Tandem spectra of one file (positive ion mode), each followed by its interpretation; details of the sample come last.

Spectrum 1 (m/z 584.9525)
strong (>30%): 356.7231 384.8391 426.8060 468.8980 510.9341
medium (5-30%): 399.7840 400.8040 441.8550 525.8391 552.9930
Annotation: Reads as inorganic or metal-containing ion. Estimated probability 0.65. RT 50.3 min.

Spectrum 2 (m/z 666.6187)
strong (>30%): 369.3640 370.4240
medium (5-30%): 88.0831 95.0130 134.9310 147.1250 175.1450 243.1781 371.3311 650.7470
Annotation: Ion formula probably C45H80NO2+. Some main peaks are unassigned, so the spectrum may be mixed. RT 50.3 min.

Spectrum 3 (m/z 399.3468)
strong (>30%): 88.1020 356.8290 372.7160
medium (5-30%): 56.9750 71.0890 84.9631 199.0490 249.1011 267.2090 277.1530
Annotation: Ion formula probably C24H47O4+. This scan alone may not settle the call. Some main peaks are unassigned, so the spectrum may be mixed. RT 50.3 min.

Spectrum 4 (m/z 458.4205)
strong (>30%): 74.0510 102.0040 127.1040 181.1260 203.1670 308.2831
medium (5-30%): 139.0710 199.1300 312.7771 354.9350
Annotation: Ion formula probably C27H56NO4+. Some main peaks are unassigned, so the spectrum may be mixed. RT 50.3 min.

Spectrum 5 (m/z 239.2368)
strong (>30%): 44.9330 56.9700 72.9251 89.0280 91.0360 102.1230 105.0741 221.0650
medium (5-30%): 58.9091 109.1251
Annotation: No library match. No formula scored well. RT 50.3 min.

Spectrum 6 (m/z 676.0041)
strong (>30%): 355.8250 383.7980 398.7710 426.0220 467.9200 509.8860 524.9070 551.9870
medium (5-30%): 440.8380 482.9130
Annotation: Reads as inorganic or metal-containing ion. Estimated probability 0.65. RT 50.3 min.

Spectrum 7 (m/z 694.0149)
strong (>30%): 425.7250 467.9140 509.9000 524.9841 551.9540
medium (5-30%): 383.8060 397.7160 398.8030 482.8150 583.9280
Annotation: Reads as inorganic or metal-containing ion. Estimated probability 0.65. RT 50.3 min.

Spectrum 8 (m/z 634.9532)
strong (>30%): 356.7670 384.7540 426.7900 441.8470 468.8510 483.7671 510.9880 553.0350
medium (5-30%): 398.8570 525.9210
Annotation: Reads as inorganic or metal-containing ion. Estimated probability 0.65. RT 50.3 min.

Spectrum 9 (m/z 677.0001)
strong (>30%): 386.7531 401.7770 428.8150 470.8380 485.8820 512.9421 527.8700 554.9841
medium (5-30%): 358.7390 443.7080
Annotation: Reads as inorganic or metal-containing ion. Estimated probability 0.65. RT 50.3 min.

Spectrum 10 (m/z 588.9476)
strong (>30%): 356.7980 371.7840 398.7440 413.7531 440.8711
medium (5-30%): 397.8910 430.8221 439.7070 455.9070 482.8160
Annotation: Reads as inorganic or metal-containing ion. Estimated probability 0.65. RT 50.3 min.

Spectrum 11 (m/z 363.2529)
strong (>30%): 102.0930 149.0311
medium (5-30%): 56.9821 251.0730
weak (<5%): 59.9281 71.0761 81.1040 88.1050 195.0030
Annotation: Composition C22H35O4+; not identified further. This scan alone may not settle the call. Some main peaks are unassigned, so the spectrum may be mixed. RT 50.3 min.

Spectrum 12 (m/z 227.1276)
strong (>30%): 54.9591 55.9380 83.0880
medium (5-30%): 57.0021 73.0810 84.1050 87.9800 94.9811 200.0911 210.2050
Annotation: Composition C12H19O4+; not identified further. This scan alone may not settle the call. Some main peaks are unassigned, so the spectrum may be mixed. RT 50.3 min.

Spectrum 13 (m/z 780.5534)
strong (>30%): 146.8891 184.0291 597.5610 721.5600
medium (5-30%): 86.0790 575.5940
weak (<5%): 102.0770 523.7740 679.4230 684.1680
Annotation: Ion formula probably C44H79NO8P+. RT 50.3 min.

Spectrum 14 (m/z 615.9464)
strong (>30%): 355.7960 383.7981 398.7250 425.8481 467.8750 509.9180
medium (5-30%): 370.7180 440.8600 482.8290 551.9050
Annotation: Reads as inorganic or metal-containing ion. Estimated probability 0.65. RT 50.3 min.

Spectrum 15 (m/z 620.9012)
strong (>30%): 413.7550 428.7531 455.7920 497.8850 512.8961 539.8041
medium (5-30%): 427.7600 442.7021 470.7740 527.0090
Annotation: Reads as inorganic or metal-containing ion. Estimated probability 0.65. RT 50.3 min.

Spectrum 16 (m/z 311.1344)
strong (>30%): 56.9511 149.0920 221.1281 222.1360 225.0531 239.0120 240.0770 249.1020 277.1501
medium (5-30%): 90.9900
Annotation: Reads as siloxane background ion. This scan alone may not settle the call. Estimated probability 0.93. RT 50.3 min.

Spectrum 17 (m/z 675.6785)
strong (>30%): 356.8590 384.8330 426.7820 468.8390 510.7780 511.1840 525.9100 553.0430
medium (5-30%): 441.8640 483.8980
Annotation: Reads as inorganic or metal-containing ion. Estimated probability 0.65. RT 50.3 min.

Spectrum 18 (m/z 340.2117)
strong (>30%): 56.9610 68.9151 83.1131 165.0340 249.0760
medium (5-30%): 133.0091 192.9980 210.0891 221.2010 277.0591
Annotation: Ion formula probably C18H30NO5+. RT 50.3 min.

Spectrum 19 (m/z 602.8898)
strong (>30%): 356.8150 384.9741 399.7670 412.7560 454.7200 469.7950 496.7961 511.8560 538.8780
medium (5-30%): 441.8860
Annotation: Reads as inorganic or metal-containing ion. Estimated probability 0.65. RT 50.3 min.

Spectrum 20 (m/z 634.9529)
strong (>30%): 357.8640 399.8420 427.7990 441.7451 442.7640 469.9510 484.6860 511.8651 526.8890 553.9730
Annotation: Reads as inorganic or metal-containing ion. Estimated probability 0.65. RT 50.3 min.

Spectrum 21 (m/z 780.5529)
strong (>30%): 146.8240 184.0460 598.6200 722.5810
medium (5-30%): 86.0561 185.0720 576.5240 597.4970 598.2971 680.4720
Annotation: Ion formula probably C42H80NNaO8P+. This ion alone may not settle the call. RT 50.3 min.

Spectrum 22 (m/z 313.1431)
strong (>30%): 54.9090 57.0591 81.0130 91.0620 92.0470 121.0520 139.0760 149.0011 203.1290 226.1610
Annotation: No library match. No formula scored well. RT 50.3 min.

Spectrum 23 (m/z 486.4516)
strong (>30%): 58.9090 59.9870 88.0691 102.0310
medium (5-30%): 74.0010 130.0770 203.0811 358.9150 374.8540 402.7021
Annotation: Ion formula probably C29H60NO4+. Some main peaks are unassigned, so the spectrum may be mixed. RT 50.3 min.

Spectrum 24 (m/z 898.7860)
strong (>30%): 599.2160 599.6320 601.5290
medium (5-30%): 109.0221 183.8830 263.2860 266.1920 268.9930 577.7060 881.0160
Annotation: Composition C57H104NO6+; not identified further. RT 50.3 min.

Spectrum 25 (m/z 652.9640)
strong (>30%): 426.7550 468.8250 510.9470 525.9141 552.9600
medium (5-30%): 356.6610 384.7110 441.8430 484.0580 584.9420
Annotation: Reads as inorganic or metal-containing ion. Estimated probability 0.65. RT 50.3 min.

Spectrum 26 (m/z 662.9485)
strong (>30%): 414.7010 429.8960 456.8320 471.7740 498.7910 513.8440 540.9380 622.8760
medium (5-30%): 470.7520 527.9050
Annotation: Reads as inorganic or metal-containing ion. Estimated probability 0.65. RT 50.3 min.

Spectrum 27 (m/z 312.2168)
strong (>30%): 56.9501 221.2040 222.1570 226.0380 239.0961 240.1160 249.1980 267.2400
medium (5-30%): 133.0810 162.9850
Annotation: Ion formula probably C17H30NO4+. Some main peaks are unassigned, so the spectrum may be mixed. RT 50.3 min.

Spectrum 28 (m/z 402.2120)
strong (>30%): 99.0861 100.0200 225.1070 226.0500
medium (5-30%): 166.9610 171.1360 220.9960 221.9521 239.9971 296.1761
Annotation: Reads as siloxane background ion. This scan alone may not settle the call. Estimated probability 0.93. RT 50.3 min.

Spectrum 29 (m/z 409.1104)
strong (>30%): 229.0681 [C8H14NaO6+] 271.0890
medium (5-30%): 202.0780 231.1531 380.9300
weak (<5%): 56.9971 71.0600 101.0401 211.0030 392.3070
Annotation: Ion formula probably C17H22NaO10+. Estimated probability 0.54. RT 50.3 min.

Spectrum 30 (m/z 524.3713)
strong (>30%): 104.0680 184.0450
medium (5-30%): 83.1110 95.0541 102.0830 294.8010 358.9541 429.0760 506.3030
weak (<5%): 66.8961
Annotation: Ion formula probably C26H55NO7P+. RT 50.3 min.

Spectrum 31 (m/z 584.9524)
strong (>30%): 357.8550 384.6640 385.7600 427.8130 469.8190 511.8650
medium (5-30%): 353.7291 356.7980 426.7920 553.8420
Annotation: Reads as inorganic or metal-containing ion. Estimated probability 0.65. RT 50.3 min.

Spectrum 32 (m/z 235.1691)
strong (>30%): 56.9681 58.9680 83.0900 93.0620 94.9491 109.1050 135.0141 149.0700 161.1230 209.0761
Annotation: Ion formula probably C15H23O2+. Some main peaks are unassigned, so the spectrum may be mixed. RT 50.3 min.

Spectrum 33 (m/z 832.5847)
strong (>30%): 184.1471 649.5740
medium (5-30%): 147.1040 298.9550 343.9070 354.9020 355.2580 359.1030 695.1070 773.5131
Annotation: Composition C46H84NNaO8P+; not identified further. This ion alone may not settle the call. RT 50.3 min.

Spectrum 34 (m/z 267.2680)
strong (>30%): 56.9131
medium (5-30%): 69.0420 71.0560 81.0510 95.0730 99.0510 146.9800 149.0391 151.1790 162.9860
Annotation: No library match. No formula scored well. RT 50.3 min.

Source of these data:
Source: Homo sapiens
MS platform: Orbitrap Eclipse
Study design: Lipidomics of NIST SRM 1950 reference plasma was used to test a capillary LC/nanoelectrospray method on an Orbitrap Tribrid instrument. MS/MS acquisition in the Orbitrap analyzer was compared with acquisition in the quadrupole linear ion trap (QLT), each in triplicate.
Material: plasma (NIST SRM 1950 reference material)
Method: MS/MS in quadrupole linear ion trap
Project: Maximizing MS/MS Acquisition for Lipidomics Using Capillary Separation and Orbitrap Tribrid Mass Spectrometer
